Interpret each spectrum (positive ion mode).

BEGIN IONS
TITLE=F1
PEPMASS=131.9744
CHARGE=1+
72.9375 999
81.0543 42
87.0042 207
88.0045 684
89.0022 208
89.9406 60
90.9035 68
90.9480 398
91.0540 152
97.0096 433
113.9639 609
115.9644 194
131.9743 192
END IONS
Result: Likely iron adduct ion: FeC2H6NO2+. Eluted at 10.1 min.

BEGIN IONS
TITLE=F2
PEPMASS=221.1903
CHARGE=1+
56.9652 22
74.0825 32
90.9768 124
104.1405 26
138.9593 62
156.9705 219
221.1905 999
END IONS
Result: Reads as inorganic or metal-containing ion. Eluted at 10.1 min.

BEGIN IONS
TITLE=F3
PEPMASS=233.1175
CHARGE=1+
59.9635 42
107.0495 107 C7H7O+
114.1034 46
114.1233 53
205.0865 214 C12H13O3+
233.1175 999 precursor
END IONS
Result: C14H17O3+; most likely C14H16O3 as [M+H]+. No structure assigned. Eluted at 10.2 min.
Candidates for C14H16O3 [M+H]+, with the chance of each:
- C=CCc1cc(C(C)=O)c(O)c2c1OC(C)C2 0.18
- 6-ethoxy-7-methyl-2-propan-2-ylidene-1-benzofuran-3-one, CCOc1ccc2c(c1C)OC(=C(C)C)C2=O 0.04
- C=CCc1c(O)c(C(C)=O)cc2c1OCCC2 0.04
- 6-ethoxy-4-propylchromen-2-one, CCCc1cc(=O)oc2ccc(OCC)cc12 0.03
- none of these 0.71

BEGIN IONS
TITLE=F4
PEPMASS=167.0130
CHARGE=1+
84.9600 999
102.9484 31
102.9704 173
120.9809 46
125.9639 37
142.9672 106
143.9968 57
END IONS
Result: Reads as inorganic or metal-containing ion. Eluted at 10.2 min.

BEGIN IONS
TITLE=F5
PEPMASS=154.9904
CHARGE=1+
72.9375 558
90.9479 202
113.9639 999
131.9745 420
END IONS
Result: Reads as inorganic or metal-containing ion. Eluted at 10.2 min.

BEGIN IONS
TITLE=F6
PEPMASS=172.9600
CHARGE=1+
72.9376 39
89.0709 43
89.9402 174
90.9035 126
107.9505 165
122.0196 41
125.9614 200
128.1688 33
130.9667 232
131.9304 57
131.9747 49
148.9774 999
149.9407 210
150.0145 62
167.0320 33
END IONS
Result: Reads as inorganic or metal-containing ion. Eluted at 10.2 min.

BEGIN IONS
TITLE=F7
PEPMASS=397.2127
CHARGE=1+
81.9965 55
83.0743 52
83.0860 67 C6H11+
96.0905 57
126.0917 126 C7H12NO+
272.1283 999 C16H18NO3+
332.3783 64
379.3155 117
END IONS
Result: C23H29N2O4+; most likely C23H28N2O4 as [M+H]+. No structure assigned. This scan alone may not settle the call. Eluted at 10.2 min.

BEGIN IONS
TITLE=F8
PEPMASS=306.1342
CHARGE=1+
55.0548 69 C4H7+
69.0705 35
74.9109 38
83.0861 269 C6H11+
84.0886 34
90.9771 47
97.1013 74 C7H13+
153.8910 35
164.0516 33
167.9940 999 C7H6NS2+
170.0210 37
199.0596 38
199.0775 34
237.1006 38
306.1346 333 precursor
END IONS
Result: Ion formula probably C17H24NS2+. Eluted at 10.2 min.

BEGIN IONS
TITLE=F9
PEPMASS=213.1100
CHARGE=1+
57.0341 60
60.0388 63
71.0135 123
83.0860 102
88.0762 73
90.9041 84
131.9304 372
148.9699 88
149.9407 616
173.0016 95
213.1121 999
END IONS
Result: Reads as inorganic or metal-containing ion. Eluted at 10.2 min.

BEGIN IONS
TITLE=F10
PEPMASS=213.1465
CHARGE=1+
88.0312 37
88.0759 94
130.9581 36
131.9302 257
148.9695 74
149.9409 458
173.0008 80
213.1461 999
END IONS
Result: Reads as inorganic or metal-containing ion. Eluted at 10.2 min.

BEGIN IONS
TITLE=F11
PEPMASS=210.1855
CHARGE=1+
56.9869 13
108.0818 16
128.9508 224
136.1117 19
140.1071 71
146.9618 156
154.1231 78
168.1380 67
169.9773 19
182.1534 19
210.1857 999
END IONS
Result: Ion formula probably C13H24NO+. This scan alone may not settle the call. Eluted at 10.2 min.

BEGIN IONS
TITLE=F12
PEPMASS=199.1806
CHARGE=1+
64.9779 39
66.0194 36
70.8982 33
74.0968 999 C4H12N+
83.0856 50 C6H11+
85.1093 35
90.9768 396
91.0545 509 C7H7+
100.0760 290 C5H10NO+
102.0915 58 C5H12NO+
115.9648 51
116.9620 49
117.9601 349
119.8666 38
135.9704 136
141.0013 36
158.1543 458 C9H20NO+
189.0303 40
199.1808 278 precursor
END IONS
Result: Ion formula probably C11H23N2O+. Eluted at 10.3 min.

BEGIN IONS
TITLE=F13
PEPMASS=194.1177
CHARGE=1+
58.0657 195 C3H8N+
70.9422 33
71.9524 29
107.0492 30 C7H7O+
111.9686 192
111.9846 42
112.9668 59
129.9790 82
135.0443 545 C8H7O2+
148.9770 48
153.1278 33
194.1179 999 precursor
END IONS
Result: C11H16NO2+; most likely C11H16NO2 as [M]+. No structure assigned. Eluted at 10.3 min.
Candidates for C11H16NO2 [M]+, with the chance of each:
- (4-carboxyphenyl)methyl-trimethylazanium, C[N+](C)(C)Cc1ccc(C(=O)O)cc1 0.32
- none of these 0.68

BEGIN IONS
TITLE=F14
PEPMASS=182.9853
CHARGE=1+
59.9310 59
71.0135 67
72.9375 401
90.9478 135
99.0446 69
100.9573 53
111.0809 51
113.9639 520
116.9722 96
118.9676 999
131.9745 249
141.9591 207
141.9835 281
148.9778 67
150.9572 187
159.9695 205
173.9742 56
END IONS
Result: Reads as inorganic or metal-containing ion. Eluted at 10.4 min.

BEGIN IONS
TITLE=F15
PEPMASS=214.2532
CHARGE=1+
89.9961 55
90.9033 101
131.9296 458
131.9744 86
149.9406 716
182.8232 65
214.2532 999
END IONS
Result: Ion formula probably C14H32N+. Some main peaks are unassigned, so the spectrum may be mixed. Eluted at 10.4 min.

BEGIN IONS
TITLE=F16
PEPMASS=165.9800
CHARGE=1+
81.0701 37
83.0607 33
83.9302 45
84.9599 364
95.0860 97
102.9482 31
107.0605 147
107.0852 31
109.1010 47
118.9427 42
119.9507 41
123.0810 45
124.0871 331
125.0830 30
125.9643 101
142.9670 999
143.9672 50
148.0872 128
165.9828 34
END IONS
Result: Reads as inorganic or metal-containing ion. This scan alone may not settle the call. Eluted at 10.4 min.

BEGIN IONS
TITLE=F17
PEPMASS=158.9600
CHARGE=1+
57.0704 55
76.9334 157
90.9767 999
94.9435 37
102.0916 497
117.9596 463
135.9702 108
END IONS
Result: Reads as inorganic or metal-containing ion. Eluted at 10.4 min.

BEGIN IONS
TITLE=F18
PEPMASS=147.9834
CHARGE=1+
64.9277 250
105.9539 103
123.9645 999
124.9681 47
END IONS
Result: Reads as inorganic or metal-containing ion. Eluted at 10.4 min.

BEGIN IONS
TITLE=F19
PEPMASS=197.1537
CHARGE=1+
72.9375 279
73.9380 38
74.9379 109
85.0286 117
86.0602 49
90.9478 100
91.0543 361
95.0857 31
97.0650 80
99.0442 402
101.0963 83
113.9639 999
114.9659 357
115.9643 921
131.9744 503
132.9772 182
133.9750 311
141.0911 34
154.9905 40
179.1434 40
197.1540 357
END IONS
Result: Ion formula probably C12H21O2+. Some main peaks are unassigned, so the spectrum may be mixed. Eluted at 10.4 min.

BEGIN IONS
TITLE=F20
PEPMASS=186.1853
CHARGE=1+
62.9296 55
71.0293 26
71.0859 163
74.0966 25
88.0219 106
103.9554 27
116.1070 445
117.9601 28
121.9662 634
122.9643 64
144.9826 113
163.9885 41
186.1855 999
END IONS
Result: C11H24NO+; most likely C11H23NO as [M+H]+. No structure assigned. Eluted at 10.4 min.

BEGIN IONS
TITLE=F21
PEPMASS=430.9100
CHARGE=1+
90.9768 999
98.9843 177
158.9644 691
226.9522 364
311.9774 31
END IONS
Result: Reads as inorganic or metal-containing ion. Eluted at 10.5 min.

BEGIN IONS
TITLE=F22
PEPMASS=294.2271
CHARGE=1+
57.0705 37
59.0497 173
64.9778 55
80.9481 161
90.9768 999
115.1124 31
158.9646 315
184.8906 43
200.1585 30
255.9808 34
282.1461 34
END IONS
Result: Ion formula probably C14H32NO5+. Some main peaks are unassigned, so the spectrum may be mixed. Eluted at 10.5 min.

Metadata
Mass spectrometer: Q Exactive
Study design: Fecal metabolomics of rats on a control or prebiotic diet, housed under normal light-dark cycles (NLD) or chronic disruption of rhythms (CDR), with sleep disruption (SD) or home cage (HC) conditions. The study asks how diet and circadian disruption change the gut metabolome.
Run type: blank
Dataset: ONR Primary - Rat - fecal
